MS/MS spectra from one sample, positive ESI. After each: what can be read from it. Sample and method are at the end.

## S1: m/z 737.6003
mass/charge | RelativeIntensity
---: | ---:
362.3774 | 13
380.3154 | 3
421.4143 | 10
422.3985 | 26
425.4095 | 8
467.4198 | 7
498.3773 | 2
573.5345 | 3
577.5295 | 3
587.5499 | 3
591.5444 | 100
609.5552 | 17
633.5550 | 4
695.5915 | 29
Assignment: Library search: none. Ranked ion formulas (unconfirmed): C43H81N2O7+ 0.62. Assuming C43H81N2O7+: fragment formulas: 695.5915 C41H79N2O6+, 609.5552 C37H73N2O4+, 591.5444 C37H71N2O3+, 467.4198 C28H55N2O3+, 425.4095 C26H53N2O2+, 422.3985 C27H52NO2+, 421.4143 C27H53N2O+, 362.3774 C25H48N+. Losses from the precursor: C2H2O to 695.5915, C6H10O4 to 591.5444. Observed at 878 s.

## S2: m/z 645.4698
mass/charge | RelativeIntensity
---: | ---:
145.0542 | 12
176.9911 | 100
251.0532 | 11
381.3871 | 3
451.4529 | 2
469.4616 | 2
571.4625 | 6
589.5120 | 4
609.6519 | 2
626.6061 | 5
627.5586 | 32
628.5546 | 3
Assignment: Tentative composition C39H65O7+. A better scan would help confirm this. Some main peaks are unassigned, so the spectrum may be mixed. Observed at 900 s.

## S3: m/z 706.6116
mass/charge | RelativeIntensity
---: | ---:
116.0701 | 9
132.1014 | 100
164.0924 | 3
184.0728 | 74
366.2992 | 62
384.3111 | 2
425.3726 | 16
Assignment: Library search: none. Formula: undetermined. Low-mass fragments fit 132.1014 C6H14NO2+, 116.0701 C5H10NO2+. Observed at 1244 s.

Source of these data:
Source given for the study: soil microbial community
Acquired on: LTQ Orbitrap Velos Pro
Sample metadata: treatment: rewetting with water to 19% gravimetric water; material: arid grassland soil; method: LC-MS/MS positive mode, reversed-phase lipidomics; time: 20 min after wet-up
Dataset: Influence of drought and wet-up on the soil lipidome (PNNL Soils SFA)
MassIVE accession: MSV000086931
